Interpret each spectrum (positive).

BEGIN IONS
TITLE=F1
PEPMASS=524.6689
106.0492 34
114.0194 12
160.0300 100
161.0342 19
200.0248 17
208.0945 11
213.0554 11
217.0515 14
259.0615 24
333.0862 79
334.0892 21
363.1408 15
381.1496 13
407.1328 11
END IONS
Small ions: 114.0194 C4H4NO3+, 106.0492 C3H8NO3+. It comes off at 276 s.

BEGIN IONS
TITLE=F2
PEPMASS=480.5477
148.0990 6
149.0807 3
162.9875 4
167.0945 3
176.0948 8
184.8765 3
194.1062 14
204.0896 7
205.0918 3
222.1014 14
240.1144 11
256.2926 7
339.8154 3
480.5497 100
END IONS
No annotation. It comes off at 445 s.

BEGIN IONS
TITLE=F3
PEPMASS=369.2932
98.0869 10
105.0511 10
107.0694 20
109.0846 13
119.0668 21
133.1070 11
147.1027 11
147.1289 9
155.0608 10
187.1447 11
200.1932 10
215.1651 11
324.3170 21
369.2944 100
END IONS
Small ions: 107.0694 C4H11O3+. It comes off at 405 s.

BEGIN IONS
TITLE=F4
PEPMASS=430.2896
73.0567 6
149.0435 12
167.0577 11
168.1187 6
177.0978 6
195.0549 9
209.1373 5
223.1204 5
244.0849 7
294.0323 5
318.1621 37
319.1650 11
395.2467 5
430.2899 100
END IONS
Not annotated. It comes off at 410 s.

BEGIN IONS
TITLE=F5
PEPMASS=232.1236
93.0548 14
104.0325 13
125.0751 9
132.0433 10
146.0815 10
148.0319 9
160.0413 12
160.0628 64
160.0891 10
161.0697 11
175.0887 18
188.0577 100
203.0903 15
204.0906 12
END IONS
No annotation. It comes off at 301 s.

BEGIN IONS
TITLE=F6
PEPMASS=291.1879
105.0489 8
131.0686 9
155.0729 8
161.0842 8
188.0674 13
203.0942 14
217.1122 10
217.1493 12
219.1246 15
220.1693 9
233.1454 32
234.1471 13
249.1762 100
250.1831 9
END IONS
Neutral losses: C2H2O to 249.1762. It comes off at 331 s.

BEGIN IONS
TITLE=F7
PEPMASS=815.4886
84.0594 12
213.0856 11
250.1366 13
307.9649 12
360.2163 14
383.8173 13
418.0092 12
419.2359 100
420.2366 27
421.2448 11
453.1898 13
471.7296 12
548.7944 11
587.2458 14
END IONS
Tentative composition C44H72NaO12+. It comes off at 295 s.
Fragment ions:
250.1366 = C18H18O+•
421.2448 = C20H37O9+
453.1898 = C24H30NaO7+
587.2458 = C29H40NaO11+

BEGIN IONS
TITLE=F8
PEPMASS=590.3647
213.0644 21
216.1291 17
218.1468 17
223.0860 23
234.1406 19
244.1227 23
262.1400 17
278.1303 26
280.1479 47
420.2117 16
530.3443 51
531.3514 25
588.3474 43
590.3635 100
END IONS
Neutral losses: C2H4O2 to 530.3443. It comes off at 404 s.

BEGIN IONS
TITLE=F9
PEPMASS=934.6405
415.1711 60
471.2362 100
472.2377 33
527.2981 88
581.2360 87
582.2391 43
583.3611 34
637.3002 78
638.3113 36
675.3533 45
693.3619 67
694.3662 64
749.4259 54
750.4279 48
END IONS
Tentative composition C56H88NO10+. It comes off at 455 s.
Fragment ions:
415.1711 = C30H23O2+
471.2362 = C27H35O7+
527.2981 = C31H43O7+
581.2360 = C32H37O10+
583.3611 = C35H51O7+
637.3002 = C36H45O10+
638.3113 = C36H46O10+•
693.3619 = C40H53O10+
694.3662 = C40H54O10+•
749.4259 = C44H61O10+

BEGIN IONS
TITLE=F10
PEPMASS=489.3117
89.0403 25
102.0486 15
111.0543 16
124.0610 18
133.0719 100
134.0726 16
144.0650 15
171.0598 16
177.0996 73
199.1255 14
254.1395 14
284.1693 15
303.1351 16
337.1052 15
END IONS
Small ions: 144.0650 C6H10NO3+. It comes off at 213 s.

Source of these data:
Acquired on: maXis
Study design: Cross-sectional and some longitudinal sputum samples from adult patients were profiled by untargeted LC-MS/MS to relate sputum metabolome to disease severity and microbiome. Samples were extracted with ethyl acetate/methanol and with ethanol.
Run type: blank
Method: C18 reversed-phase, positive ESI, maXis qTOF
Title: Cross Sectional CF Sputum Samples
